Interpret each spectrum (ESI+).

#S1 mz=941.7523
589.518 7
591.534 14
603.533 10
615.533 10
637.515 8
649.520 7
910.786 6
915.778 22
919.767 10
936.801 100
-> The ion is C60H102NaO6+. Another ion of the same compound would help confirm this. Much of the strong signal is not assigned to this ion. Elutes at 618 s.

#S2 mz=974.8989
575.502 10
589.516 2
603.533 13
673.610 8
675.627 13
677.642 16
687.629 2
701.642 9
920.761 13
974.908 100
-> Best ion formula, uncertain: C62H118NO6+. Elutes at 683 s.

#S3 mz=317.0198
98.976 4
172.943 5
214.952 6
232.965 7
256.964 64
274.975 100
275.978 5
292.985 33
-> Reads as inorganic or metal-containing ion. Estimated probability 0.80. Elutes at 824 s.

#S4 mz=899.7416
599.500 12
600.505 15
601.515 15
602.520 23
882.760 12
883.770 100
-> The ion is C55H104KO6+. Another ion of the same compound would help confirm this. Elutes at 647 s.

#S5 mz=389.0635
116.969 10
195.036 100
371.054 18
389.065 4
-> Possibly a dimer of the ion at 195.036. Precursor loses H2O to 371.054. Elutes at 799 s.

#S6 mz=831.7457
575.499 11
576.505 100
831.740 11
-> Best ion formula, uncertain: C53H99O6+. This scan alone may not settle the call. Much of the strong signal is not assigned to this ion. Elutes at 622 s.

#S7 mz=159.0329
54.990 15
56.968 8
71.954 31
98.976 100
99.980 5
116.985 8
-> Reads as inorganic or metal-containing ion. Estimated probability 0.80. Elutes at 807 s.

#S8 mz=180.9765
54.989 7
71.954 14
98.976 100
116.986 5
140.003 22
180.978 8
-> Reads as inorganic or metal-containing ion. Estimated probability 0.80. Elutes at 767 s.

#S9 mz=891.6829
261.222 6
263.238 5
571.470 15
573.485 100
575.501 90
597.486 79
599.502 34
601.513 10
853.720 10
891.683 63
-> Best ion formula, uncertain: C55H96KO6+. Elutes at 599 s.
Annotated peaks: 261.222 C18H29O+; 263.238 C18H31O+; 571.470 C37H63O4+; 573.485 C37H65O4+; 575.501 C37H67O4+; 599.502 C39H67O4+; 601.513 C41H70K+; 891.683 precursor

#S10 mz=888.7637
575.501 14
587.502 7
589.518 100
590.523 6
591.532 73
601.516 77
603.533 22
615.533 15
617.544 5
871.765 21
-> Best ion formula, uncertain: C55H102NO7+. The call may need more than this one scan. Estimated probability 0.67. Elutes at 682 s.
Annotated peaks: 575.501 C37H67O4+; 587.502 C38H67O4+; 589.518 C38H69O4+; 603.533 C39H71O4+; 615.533 C40H71O4+; 871.765 C55H101NO6+•

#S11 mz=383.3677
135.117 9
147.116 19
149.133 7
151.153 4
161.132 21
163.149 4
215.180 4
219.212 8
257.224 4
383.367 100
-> Best ion formula, uncertain: C28H47+. This scan alone may not settle the call. Estimated probability 0.78. Elutes at 641 s.
Annotated peaks: 135.117 C10H15+; 147.116 C11H15+; 149.133 C11H17+; 161.132 C12H17+; 163.149 C12H19+; 215.180 C16H23+; 383.367 precursor

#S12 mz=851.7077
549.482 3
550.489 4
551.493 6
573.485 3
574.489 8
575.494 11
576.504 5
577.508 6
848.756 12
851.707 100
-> The ion is C53H96NaO6+. Another ion of the same compound would help confirm this. Elutes at 610 s.

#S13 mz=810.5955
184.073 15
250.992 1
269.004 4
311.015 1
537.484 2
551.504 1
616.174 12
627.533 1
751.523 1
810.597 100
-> Probably PC 38:4, C46H84NO8P, as [M+H]+. Elutes at 710 s.

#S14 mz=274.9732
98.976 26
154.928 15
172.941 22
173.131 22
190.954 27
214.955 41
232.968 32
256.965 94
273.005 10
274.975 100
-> Reads as inorganic or metal-containing ion. Estimated probability 0.80. Elutes at 799 s.

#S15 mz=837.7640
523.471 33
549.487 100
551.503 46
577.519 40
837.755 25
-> Best ion formula, uncertain: C51H101N2O6+. Another ion of the same compound would help confirm this. Estimated probability 0.89. Elutes at 617 s.
Annotated peaks: 523.471 C33H63O4+; 551.503 C35H67O4+

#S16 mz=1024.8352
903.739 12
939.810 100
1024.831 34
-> Best ion formula, uncertain: C67H110NO6+. This scan alone may not settle the call. Estimated probability 0.71. Elutes at 616 s.
Annotated peaks: 939.810 C63H105NO4+•; 1024.831 precursor

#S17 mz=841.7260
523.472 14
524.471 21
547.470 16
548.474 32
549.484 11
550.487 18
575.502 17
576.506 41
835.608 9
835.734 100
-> Best ion formula, uncertain: C54H97O6+. Elutes at 604 s.

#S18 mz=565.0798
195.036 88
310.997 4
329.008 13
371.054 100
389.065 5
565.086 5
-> Tentative formulas, best first: C16H27N2O16P2+ (score 0.23, explains 100%). Elutes at 800 s.

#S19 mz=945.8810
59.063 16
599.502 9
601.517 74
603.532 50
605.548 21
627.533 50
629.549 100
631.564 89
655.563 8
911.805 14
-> Best ion formula, uncertain: C61H117O6+. Elutes at 638 s.

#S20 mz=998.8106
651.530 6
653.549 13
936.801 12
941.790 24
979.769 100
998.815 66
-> Best ion formula, uncertain: C63H109NNaO6+. Another ion of the same compound would help confirm this. Elutes at 618 s.

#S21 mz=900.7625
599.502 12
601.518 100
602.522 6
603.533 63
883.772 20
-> C56H102NO7+; most likely C56H98O7 as [M+NH4]+. No structure assigned. Class: Glycerolipids. Estimated probability 0.88. Elutes at 752 s.
Annotated peaks: 599.502 C39H67O4+; 601.518 C39H69O4+; 603.533 C39H71O4+

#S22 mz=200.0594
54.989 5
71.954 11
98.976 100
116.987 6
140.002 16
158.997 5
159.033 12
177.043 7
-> Probably not a sample metabolite as such: calcium adduct ion, CaC7H14NO3+. Estimated probability 0.58. Elutes at 805 s.

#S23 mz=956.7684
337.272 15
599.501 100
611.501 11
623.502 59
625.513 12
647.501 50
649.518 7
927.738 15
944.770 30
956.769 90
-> The ion is C62H102NO6+. Class: Glycerolipids. Estimated probability 0.96. Elutes at 593 s.
Annotated peaks: 611.501 C40H67O4+; 623.502 C41H67O4+; 647.501 C43H67O4+; 649.518 C43H69O4+; 956.769 precursor

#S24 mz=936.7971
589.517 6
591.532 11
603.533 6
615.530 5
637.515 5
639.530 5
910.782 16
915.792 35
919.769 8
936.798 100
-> The ion is C60H106NO6+. Elutes at 617 s.

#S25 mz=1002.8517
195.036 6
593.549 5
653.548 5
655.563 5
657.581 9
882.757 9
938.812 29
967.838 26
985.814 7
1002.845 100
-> Best ion formula, uncertain: C65H112NO6+. This scan alone may not settle the call. Estimated probability 0.82. Elutes at 631 s.
Annotated peaks: 593.549 C38H73O4+; 653.548 C43H73O4+; 657.581 C43H77O4+; 882.757 C56H100NO6+; 938.812 C64H106O4+•; 967.838 C65H109NO4+•; 1002.845 precursor

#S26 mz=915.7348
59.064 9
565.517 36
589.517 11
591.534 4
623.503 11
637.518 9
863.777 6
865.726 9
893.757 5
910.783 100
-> Best ion formula, uncertain: C58H100NaO6+. Another ion of the same compound would help confirm this. Elutes at 617 s.

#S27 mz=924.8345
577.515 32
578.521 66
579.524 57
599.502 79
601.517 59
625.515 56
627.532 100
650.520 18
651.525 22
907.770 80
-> Best ion formula, uncertain: C60H110NO5+. Another ion of the same compound would help confirm this. Elutes at 613 s.

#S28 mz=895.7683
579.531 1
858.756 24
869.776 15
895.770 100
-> The ion is C56H104NaO6+. This scan alone may not settle the call. Elutes at 643 s.

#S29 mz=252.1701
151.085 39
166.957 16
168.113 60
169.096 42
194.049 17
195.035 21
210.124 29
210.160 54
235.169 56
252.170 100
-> Precursor loses C2H2O to 210.160, C3H6 to 210.124. Tentative formulas, best first: C13H22N3O2+ (score 0.67, explains 46%). If right, neutral C13H21N3O2, [M+H]+. If C13H22N3O2+: assigned ions: 210.160 C11H20N3O+, 210.124 C10H16N3O2+, 168.113 C8H14N3O+. Elutes at 830 s.

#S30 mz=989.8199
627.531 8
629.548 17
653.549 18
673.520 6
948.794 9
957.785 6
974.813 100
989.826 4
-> Best ion formula, uncertain: C63H109N2O6+. Another ion of the same compound would help confirm this. Elutes at 621 s.

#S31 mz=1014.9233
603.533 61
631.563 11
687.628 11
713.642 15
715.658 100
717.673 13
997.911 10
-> Best ion formula, uncertain: C65H122NO6+. The selected precursor is its M+2 isotope peak. Estimated probability 0.52. Elutes at 688 s.

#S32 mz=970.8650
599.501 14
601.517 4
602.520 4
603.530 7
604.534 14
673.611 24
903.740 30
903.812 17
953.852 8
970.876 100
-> Best ion formula, uncertain: C62H114NO6+. The selected precursor is its M+2 isotope peak. Elutes at 660 s.

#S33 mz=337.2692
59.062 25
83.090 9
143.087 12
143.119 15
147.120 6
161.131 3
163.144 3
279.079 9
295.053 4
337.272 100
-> By mass alone: 163.144 C7H19N2O2+. Elutes at 596 s.

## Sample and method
Species: Rattus norvegicus
Preparation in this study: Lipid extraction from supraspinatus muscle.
Health: rotator cuff tear
Setting: left shoulder
Material: supraspinatus muscle
Time: 60 days after surgery
Title: Metabolomics Workbench ST000666 - GNPS - Rat Rotator Cuff Lipidomics
Keywords: Metabolomics Workbench, ST000666, MS analysis
MassIVE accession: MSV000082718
